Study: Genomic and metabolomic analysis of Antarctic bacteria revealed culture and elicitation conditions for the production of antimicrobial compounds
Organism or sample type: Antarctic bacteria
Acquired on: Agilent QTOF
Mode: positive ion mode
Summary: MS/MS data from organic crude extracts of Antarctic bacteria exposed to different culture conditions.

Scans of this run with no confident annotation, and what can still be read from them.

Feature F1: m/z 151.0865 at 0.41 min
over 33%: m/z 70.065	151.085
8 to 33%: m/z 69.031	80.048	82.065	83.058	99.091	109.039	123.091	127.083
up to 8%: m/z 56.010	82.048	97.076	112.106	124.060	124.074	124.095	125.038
C8H11N2O+; most likely C8H10N2O as [M+H]+. No structure assigned.
Peak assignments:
- m/z 151.085 C8H11N2O+ precursor
- m/z 124.074 C7H10NO+ loss of HCN
- m/z 123.091 C7H11N2+ loss of CO
- m/z 109.039 C5H5N2O+ loss of C3H6
- m/z 97.076 C5H9N2+ loss of C3H2O
- m/z 82.065 C5H8N+ loss of C3H3NO
- m/z 80.048 C5H6N+ loss of C3H5NO
- m/z 70.065 C4H8N+ loss of C4H3NO

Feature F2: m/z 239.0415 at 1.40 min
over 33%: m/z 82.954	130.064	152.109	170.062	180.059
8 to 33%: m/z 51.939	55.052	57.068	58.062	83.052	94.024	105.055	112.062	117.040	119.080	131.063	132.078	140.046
By mass alone: 119.080 C4H11N2O2+.

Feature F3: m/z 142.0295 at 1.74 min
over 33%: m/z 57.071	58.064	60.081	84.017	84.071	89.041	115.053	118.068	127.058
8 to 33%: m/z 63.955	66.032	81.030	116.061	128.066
Unassigned.

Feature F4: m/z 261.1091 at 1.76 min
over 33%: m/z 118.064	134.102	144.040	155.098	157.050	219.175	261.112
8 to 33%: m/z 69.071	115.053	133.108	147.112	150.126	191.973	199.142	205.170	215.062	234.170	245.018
Precursor loses C6H10O4 to 115.053. By mass alone: 69.071 C5H9+.

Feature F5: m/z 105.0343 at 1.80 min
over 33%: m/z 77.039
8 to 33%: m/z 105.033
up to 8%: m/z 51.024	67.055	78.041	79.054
Tentative composition C7H5O+. This scan alone may not settle the call.
Peak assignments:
- m/z 105.033 C7H5O+ precursor
- m/z 77.039 C6H5+ loss of CO
- m/z 51.024 C4H3+ loss of C3H2O

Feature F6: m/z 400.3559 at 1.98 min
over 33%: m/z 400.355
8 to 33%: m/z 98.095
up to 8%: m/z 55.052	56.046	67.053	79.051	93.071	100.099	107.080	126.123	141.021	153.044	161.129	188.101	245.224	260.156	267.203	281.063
C27H46NO+; most likely C27H45NO as [M+H]+. No structure assigned. Class: Steroids and steroid derivatives.
Peak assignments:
- m/z 400.355 C27H46NO+ precursor
- m/z 245.224 C18H29+
- m/z 98.095 C6H12N+
- m/z 93.071 C7H9+
- m/z 67.053 C5H7+

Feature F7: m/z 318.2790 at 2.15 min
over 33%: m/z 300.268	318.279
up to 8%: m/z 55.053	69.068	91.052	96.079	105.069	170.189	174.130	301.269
Tentative composition C21H36NO+. This scan alone may not settle the call.
Peak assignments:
- m/z 318.279 C21H36NO+ precursor
- m/z 300.268 C21H34N+ loss of H2O
- m/z 170.189 C11H24N+
- m/z 96.079 C6H10N+
- m/z 55.053 C4H7+

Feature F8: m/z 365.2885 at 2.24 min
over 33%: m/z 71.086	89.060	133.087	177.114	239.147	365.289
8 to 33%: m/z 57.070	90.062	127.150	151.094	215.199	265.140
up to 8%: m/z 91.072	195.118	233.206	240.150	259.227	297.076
C19H41O6+; most likely C19H40O6 as [M+H]+. No structure assigned. Class: Organooxygen compounds. This scan alone may not settle the call.
Structure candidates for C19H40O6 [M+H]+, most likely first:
- 3,6,9,12,15-Pentaoxatetracosan-1-ol, CCCCCCCCCOCCOCCOCCOCCOCCO: 0.44
- CC(C)CCCCCCOCCOCCOCCOCCOCCO: 0.05
- CCCCCC(C)CCOCCOCCOCCOCCOCCO: 0.04
- CCCCCCC(C)COCCOCCOCCOCCOCCO: 0.04
- something else: 0.43
Peak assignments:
- m/z 365.289 C19H41O6+ precursor
- m/z 259.227 C15H31O3+
- m/z 239.147 C10H23O6+
- m/z 215.199 C13H27O2+
- m/z 89.060 C4H9O2+
- m/z 71.086 C5H11+
- m/z 57.070 C4H9+

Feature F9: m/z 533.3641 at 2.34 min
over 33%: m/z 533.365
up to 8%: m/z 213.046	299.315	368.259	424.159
Tentative composition C26H54NaO9+. Another ion of the same compound would help confirm this.

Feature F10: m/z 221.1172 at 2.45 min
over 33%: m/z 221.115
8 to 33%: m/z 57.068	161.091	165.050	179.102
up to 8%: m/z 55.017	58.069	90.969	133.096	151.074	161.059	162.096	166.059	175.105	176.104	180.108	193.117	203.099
Composition C13H17O3+; not identified further. This scan alone may not settle the call.

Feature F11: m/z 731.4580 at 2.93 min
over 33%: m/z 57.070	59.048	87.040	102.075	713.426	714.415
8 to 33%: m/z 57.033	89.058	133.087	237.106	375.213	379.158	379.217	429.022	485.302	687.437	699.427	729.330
By mass alone: 89.058 C4H9O2+, 59.048 C3H7O+, 57.070 C4H9+, 57.033 C3H5O+. Commonly read as 89.058 (polyethylene glycol unit), though other structures fit.

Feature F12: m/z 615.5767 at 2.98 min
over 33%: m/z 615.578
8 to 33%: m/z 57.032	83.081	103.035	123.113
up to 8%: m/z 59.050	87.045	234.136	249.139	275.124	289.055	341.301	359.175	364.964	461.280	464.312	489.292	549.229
By mass alone: 87.045 C4H7O2+, 59.050 C3H7O+, 57.032 C3H5O+.

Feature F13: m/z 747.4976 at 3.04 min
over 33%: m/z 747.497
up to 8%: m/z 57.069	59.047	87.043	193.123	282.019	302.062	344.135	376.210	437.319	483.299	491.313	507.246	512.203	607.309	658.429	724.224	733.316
By mass alone: 87.043 C4H7O2+, 59.047 C3H7O+, 57.069 C4H9+.

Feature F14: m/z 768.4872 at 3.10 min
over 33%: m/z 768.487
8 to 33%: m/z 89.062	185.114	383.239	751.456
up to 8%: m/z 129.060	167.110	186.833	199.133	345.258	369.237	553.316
Tentative composition C41H70NO12+.

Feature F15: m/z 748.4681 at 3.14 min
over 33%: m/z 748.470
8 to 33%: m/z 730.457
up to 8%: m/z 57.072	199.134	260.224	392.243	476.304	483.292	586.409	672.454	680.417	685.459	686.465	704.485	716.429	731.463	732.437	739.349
Precursor loses H2O to 730.457. Candidate ion formulas, none certain: C40H66N3O10+ (92% of fragment height).

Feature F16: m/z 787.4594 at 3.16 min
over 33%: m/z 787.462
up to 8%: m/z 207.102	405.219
[M+Na]+ of C42H68O12; probably Dinactin, CCC1CC2CCC(O2)C(C)C(=O)OC(CC)CC2CCC(O2)C(C)C(=O)OC(C)CC2CCC(O2)C(C)C(=O)OC(C)CC2CCC(O2)C(C)C(=O)O1 or a near isomer. Class: Macrolides and analogues. Another ion of the same compound would help confirm this.
Peak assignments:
- m/z 787.462 C42H68NaO12+ precursor
- m/z 207.102 C12H15O3+

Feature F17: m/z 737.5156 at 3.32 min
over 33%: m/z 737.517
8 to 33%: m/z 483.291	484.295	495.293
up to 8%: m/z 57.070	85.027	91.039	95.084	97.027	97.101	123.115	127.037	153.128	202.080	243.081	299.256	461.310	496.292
By mass alone: 97.101 C7H13+, 91.039 C3H7O3+, 57.070 C4H9+. Candidate ion formulas, none certain: C40H74NaO10+ (95% of fragment height).

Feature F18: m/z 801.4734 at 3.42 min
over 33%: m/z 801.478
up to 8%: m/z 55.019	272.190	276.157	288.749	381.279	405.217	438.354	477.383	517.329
[M+Na]+ of C43H70O12; probably Trinactin, CCC1CC2CCC(O2)C(C)C(=O)OC(CC)CC2CCC(O2)C(C)C(=O)OC(CC)CC2CCC(O2)C(C)C(=O)OC(C)CC2CCC(O2)C(C)C(=O)O1 or a near isomer. This scan alone may not settle the call.
Structure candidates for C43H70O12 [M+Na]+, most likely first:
- Trinactin, CCC1CC2CCC(O2)C(C)C(=O)OC(CC)CC2CCC(O2)C(C)C(=O)OC(CC)CC2CCC(O2)C(C)C(=O)OC(C)CC2CCC(O2)C(C)C(=O)O1: 0.30
- CCC1CC2CCC(O2)C(C)C(=O)OC(C)CC2CCC(O2)C(C)C(=O)OC(C(C)C)CC2CCC(O2)C(C)C(=O)OC(C)CC2CCC(O2)C(C)C(=O)O1: 0.22
- CCC1CC2CCC(O2)C(C)C(=O)OC(C)CC2CCC(O2)C(C)C(=O)OC(C)CC2CCC(O2)C(C)C(=O)OC(C(C)C)CC2CCC(O2)C(C)C(=O)O1 (in silico): 0.08
- something else: 0.40
Peak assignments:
- m/z 801.478 C43H70NaO12+ precursor
- m/z 381.279 C26H37O2+
- m/z 55.019 C3H3O+

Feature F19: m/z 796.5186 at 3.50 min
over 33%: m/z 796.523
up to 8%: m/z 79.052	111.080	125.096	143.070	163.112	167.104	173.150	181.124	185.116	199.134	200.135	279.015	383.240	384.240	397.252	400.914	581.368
Composition C43H74NO12+; not identified further.
Peak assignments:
- m/z 796.523 C43H74NO12+ precursor
- m/z 581.368 C32H53O9+
- m/z 397.252 C29H33O+
- m/z 384.240 C20H34NO6+
- m/z 383.240 C21H35O6+
- m/z 279.015 C12H7O8+
- m/z 199.134 C11H19O3+
- m/z 185.116 C10H17O3+
- m/z 163.112 C11H15O+
- m/z 143.070 C7H11O3+
- m/z 125.096 C8H13O+
- m/z 111.080 C7H11O+

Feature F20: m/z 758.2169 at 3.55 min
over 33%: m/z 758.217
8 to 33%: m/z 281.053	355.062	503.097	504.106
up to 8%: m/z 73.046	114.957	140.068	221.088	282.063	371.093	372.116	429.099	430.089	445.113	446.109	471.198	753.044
Likely siloxane background ion. This scan alone may not settle the call.
